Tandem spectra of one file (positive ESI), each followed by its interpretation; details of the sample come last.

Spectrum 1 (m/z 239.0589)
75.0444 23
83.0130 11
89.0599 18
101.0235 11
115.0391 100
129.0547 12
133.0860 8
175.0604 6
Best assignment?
Tentative composition C8H15O6S+. (p = 0.69). Eluted at 0.7 min.
Peaks: m/z 175.0604 C7H11O5+ (CH4OS lost); m/z 133.0860 C6H13O3+; m/z 129.0547 C6H9O3+; m/z 115.0391 C5H7O3+; m/z 101.0235 C4H5O3+; m/z 89.0599 C4H9O2+; m/z 83.0130 C4H3O2+; m/z 75.0444 C3H7O2+

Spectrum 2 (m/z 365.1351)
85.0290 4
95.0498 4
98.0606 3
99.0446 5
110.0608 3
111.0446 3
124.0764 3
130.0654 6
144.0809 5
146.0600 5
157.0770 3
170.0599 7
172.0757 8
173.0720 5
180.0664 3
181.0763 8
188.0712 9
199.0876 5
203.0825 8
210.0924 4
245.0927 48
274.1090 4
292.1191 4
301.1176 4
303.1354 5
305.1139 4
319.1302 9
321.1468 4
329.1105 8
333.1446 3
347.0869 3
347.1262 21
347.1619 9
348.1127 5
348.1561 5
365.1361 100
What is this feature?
Ion C17H21N2O7+, likely [M+H]+ of C17H20N2O7; structure open. (p = 0.80). Eluted at 0.8 min.
Peaks: m/z 365.1361 C17H21N2O7+ precursor; m/z 319.1302 C16H19N2O5+ (CH2O2 lost); m/z 305.1139 C15H17N2O5+ (C2H4O2 lost); m/z 303.1354 C16H19N2O4+ (CH2O3 lost); m/z 292.1191 C15H18NO5+ (C2H3NO2 lost); m/z 245.0927 C13H13N2O3+; m/z 210.0924 C14H12NO+; m/z 203.0825 C11H11N2O2+; m/z 199.0876 C12H11N2O+; m/z 188.0712 C11H10NO2+; m/z 181.0763 C12H9N2+; m/z 180.0664 C9H10NO3+; m/z 173.0720 C10H9N2O+; m/z 172.0757 C11H10NO+; m/z 170.0599 C11H8NO+; m/z 157.0770 C10H9N2+; m/z 146.0600 C9H8NO+; m/z 144.0809 C10H10N+; m/z 130.0654 C9H8N+; m/z 124.0764 C7H10NO+; m/z 111.0446 C6H7O2+; m/z 110.0608 C6H8NO+; m/z 99.0446 C5H7O2+; m/z 98.0606 C5H8NO+; m/z 95.0498 C6H7O+; m/z 85.0290 C4H5O2+

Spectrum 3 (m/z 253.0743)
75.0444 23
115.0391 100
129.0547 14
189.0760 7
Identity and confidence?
Ranked ion formulas (unconfirmed): C9H17O6S+, score 0.88. If right, neutral C9H16O6S, [M+H]+. Under C9H17O6S+: assigned ions: 189.0760 C8H13O5+, 129.0547 C6H9O3+, 115.0391 C5H7O3+, 75.0444 C3H7O2+. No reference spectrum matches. Eluted at 3.1 min.

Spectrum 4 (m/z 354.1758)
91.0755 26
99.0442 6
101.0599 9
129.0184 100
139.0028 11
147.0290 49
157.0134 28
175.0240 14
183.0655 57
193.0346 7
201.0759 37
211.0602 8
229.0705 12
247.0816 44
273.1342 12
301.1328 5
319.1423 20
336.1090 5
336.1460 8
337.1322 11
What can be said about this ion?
Tentative composition C14H28NO9+. Another ion of the same compound would help confirm this. (p = 0.83). Eluted at 3.7 min.
Peaks: m/z 273.1342 C13H21O6+ (CH7NO3 lost); m/z 193.0346 C6H9O7+; m/z 183.0655 C9H11O4+; m/z 175.0240 C6H7O6+; m/z 157.0134 C6H5O5+; m/z 147.0290 C5H7O5+; m/z 129.0184 C5H5O4+; m/z 101.0599 C5H9O2+; m/z 99.0442 C5H7O2+; m/z 91.0755 C4H11O2+

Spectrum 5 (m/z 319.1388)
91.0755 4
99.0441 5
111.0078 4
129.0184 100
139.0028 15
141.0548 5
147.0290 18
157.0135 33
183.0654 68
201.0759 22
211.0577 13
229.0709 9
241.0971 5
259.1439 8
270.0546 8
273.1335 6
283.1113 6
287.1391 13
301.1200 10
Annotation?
Ion C14H23O8+, likely [M+H]+ of C14H22O8; structure open. (p = 0.85). Eluted at 3.7 min.
Peaks: m/z 273.1335 C13H21O6+ (CH2O2 lost); m/z 229.0709 C10H13O6+ (C4H10O2 lost); m/z 201.0759 C9H13O5+; m/z 183.0654 C9H11O4+; m/z 157.0135 C6H5O5+; m/z 147.0290 C5H7O5+; m/z 141.0548 C7H9O3+; m/z 129.0184 C5H5O4+; m/z 111.0078 C5H3O3+; m/z 99.0441 C5H7O2+; m/z 91.0755 C4H11O2+

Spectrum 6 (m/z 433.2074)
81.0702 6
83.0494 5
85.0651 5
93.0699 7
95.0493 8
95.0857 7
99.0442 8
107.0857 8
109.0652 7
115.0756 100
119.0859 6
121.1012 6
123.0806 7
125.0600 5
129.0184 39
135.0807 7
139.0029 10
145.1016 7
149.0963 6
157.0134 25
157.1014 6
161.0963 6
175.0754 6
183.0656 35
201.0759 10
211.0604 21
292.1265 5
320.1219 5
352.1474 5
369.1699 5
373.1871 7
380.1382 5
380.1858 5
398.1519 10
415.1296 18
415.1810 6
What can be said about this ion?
Tentative composition C20H33O10+. (p = 0.56). Eluted at 5.5 min.
Peaks: m/z 373.1871 C18H29O8+ (C2H4O2 lost); m/z 211.0604 C10H11O5+; m/z 201.0759 C9H13O5+; m/z 183.0656 C9H11O4+; m/z 175.0754 C11H11O2+; m/z 161.0963 C11H13O+; m/z 157.1014 C12H13+; m/z 157.0134 C6H5O5+; m/z 149.0963 C10H13O+; m/z 145.1016 C11H13+; m/z 135.0807 C9H11O+; m/z 129.0184 C5H5O4+; m/z 125.0600 C7H9O2+; m/z 123.0806 C8H11O+; m/z 121.1012 C9H13+; m/z 119.0859 C9H11+; m/z 115.0756 C6H11O2+; m/z 109.0652 C7H9O+; m/z 107.0857 C8H11+; m/z 99.0442 C5H7O2+; m/z 95.0857 C7H11+; m/z 95.0493 C6H7O+; m/z 93.0699 C7H9+; m/z 85.0651 C5H9O+; m/z 83.0494 C5H7O+; m/z 81.0702 C6H9+

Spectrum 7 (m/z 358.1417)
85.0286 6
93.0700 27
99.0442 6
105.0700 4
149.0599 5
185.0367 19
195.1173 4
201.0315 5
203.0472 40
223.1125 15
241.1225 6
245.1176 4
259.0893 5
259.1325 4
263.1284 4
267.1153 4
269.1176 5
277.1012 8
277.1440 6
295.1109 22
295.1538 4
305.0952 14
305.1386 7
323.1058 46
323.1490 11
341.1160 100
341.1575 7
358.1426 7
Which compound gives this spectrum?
Mass differences fit NH3 to 341.1160. Ranked ion formulas (unconfirmed): C16H25NO6P+, score 0.72; C17H25ClNO5+, score 0.14; C21H21NNaO3+, score 0.11. Under C16H25NO6P+: assigned ions: 341.1160 C16H22O6P+, 323.1058 C16H20O5P+, 305.0952 C16H18O4P+, 267.1153 C14H20O3P+, 259.1325 C16H19O3+, 245.1176 C15H17O3+, 203.0472 C8H12O4P+, 201.0315 C8H10O4P+, 195.1173 C15H15+, 185.0367 C8H10O3P+, 149.0599 C9H9O2+, 105.0700 C8H9+, 99.0442 C5H7O2+, 93.0700 C7H9+, 85.0286 C4H5O2+. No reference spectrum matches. Eluted at 5.9 min.

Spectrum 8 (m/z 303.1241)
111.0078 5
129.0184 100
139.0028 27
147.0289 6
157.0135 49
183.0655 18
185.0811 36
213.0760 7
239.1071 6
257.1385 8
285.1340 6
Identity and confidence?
Tentative composition C17H19O5+. Possibly formed in the source. (p = 0.81). Eluted at 6.1 min.
Peaks: m/z 239.1071 C16H15O2+ (CH2O2 + H2O lost); m/z 213.0760 C10H13O5+ (C7H6 lost); m/z 185.0811 C9H13O4+; m/z 183.0655 C9H11O4+; m/z 157.0135 C6H5O5+; m/z 147.0289 C5H7O5+; m/z 129.0184 C5H5O4+; m/z 111.0078 C5H3O3+

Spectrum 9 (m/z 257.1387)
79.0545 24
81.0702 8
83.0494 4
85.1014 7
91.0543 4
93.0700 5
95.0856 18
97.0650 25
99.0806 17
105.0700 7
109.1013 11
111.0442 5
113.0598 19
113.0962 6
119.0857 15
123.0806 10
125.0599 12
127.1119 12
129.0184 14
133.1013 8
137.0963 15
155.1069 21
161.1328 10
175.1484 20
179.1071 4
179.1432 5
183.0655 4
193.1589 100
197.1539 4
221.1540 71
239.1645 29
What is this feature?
Ion C13H21O5+, likely [M+H]+ of C13H20O5; structure open. Eluted at 6.1 min.

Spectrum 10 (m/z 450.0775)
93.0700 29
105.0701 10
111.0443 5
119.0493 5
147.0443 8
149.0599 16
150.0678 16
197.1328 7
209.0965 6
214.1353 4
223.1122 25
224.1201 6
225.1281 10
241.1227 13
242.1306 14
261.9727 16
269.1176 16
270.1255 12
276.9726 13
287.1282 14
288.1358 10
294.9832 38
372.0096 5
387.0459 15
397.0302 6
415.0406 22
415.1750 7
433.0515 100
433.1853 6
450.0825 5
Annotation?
Mass differences fit NH3 to 433.0515, H2O + NH3 to 415.0406. Fragments with one fitting formula: 111.0443 C6H7O2+, 105.0701 C8H9+, 93.0700 C7H9+. No confident formula. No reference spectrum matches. Eluted at 6.4 min.

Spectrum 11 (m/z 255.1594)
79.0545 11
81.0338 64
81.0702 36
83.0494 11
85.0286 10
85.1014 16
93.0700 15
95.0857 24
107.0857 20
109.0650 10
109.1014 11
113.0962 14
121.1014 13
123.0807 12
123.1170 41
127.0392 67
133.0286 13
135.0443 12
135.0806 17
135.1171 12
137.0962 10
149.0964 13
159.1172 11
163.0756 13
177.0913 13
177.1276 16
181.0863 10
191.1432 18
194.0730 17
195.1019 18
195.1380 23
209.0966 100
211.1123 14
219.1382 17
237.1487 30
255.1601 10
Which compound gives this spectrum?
Composition C14H23O4+; not identified further. (p = 1.00). Eluted at 6.6 min.
Peaks: m/z 255.1601 C14H23O4+ precursor; m/z 237.1487 C14H21O3+ (H2O lost); m/z 219.1382 C14H19O2+ (2 H2O lost); m/z 195.1380 C12H19O2+ (C2H4O2 lost); m/z 195.1019 C11H15O3+ (C3H8O lost); m/z 191.1432 C13H19O+ (CH2O2 + H2O lost); m/z 181.0863 C10H13O3+ (C4H10O lost); m/z 177.1276 C12H17O+ (C2H6O3 lost); m/z 177.0913 C11H13O2+ (C3H10O2 lost); m/z 159.1172 C12H15+ (C2H8O4 lost); m/z 149.0964 C10H13O+; m/z 137.0962 C9H13O+; m/z 135.1171 C10H15+; m/z 135.0806 C9H11O+; m/z 135.0443 C8H7O2+; m/z 133.0286 C8H5O2+; m/z 127.0392 C6H7O3+; m/z 123.1170 C9H15+; m/z 123.0807 C8H11O+; m/z 121.1014 C9H13+; m/z 113.0962 C7H13O+; m/z 109.1014 C8H13+; m/z 109.0650 C7H9O+; m/z 107.0857 C8H11+; m/z 95.0857 C7H11+; m/z 93.0700 C7H9+; m/z 85.1014 C6H13+; m/z 85.0286 C4H5O2+; m/z 83.0494 C5H7O+; m/z 81.0702 C6H9+; m/z 81.0338 C5H5O+; m/z 79.0545 C6H7+

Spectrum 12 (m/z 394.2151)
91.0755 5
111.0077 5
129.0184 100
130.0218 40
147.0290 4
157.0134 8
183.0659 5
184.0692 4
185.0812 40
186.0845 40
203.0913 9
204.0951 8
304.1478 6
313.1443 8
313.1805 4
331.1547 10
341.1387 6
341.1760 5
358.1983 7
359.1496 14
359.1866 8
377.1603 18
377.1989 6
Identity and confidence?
Fragments with one fitting formula: 157.0134 C6H5O5+, 129.0184 C5H5O4+, 91.0755 C4H11O2+. No confident formula. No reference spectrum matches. Eluted at 6.6 min.

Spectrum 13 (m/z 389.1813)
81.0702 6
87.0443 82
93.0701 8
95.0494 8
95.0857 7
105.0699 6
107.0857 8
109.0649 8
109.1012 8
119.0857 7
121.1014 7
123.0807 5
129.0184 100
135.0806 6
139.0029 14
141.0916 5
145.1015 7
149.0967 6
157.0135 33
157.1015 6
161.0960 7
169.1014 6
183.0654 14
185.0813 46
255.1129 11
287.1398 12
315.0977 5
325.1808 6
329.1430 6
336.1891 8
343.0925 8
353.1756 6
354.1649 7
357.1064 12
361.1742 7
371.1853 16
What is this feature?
Ion C18H29O9+, likely [M+H]+ of C18H28O9; structure open. (p = 0.73). Eluted at 6.7 min.
Peaks: m/z 185.0813 C9H13O4+; m/z 183.0654 C9H11O4+; m/z 169.1014 C13H13+; m/z 161.0960 C11H13O+; m/z 157.1015 C12H13+; m/z 157.0135 C6H5O5+; m/z 149.0967 C10H13O+; m/z 145.1015 C11H13+; m/z 141.0916 C8H13O2+; m/z 135.0806 C9H11O+; m/z 129.0184 C5H5O4+; m/z 123.0807 C8H11O+; m/z 121.1014 C9H13+; m/z 119.0857 C9H11+; m/z 109.1012 C8H13+; m/z 109.0649 C7H9O+; m/z 107.0857 C8H11+; m/z 105.0699 C8H9+; m/z 95.0857 C7H11+; m/z 95.0494 C6H7O+; m/z 93.0701 C7H9+; m/z 87.0443 C4H7O2+; m/z 81.0702 C6H9+

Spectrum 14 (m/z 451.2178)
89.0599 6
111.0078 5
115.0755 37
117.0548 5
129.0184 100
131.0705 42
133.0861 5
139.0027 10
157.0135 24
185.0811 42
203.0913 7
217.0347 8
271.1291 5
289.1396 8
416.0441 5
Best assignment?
Ion C20H35O11+, likely [M+H]+ of C20H34O11; structure open. (p = 0.86). Eluted at 6.7 min.
Peaks: m/z 217.0347 C8H9O7+; m/z 203.0913 C9H15O5+; m/z 185.0811 C9H13O4+; m/z 157.0135 C6H5O5+; m/z 133.0861 C6H13O3+; m/z 131.0705 C6H11O3+; m/z 129.0184 C5H5O4+; m/z 117.0548 C5H9O3+; m/z 115.0755 C6H11O2+; m/z 111.0078 C5H3O3+; m/z 89.0599 C4H9O2+

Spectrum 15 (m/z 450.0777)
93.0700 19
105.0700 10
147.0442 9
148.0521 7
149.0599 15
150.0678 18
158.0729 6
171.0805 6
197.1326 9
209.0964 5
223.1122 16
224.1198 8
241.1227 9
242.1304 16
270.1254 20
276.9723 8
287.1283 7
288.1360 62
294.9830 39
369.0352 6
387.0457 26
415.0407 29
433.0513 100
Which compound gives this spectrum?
Mass differences fit NH3 to 433.0513, H2O + NH3 to 415.0407. Fragments with one fitting formula: 105.0700 C8H9+, 93.0700 C7H9+. No confident formula. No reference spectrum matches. Eluted at 6.9 min.

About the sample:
Source given for the study: environmental samples
Instrument: Q Exactive
Study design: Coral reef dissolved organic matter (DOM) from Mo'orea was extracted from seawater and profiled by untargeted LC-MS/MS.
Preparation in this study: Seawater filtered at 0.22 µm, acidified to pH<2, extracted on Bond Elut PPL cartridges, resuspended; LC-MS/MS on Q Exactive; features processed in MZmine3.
Method: Q Exactive LC-MS/MS, PPL extract
Material: seawater DOM (PPL extract)
Setting: coral reef, Mo'orea
Data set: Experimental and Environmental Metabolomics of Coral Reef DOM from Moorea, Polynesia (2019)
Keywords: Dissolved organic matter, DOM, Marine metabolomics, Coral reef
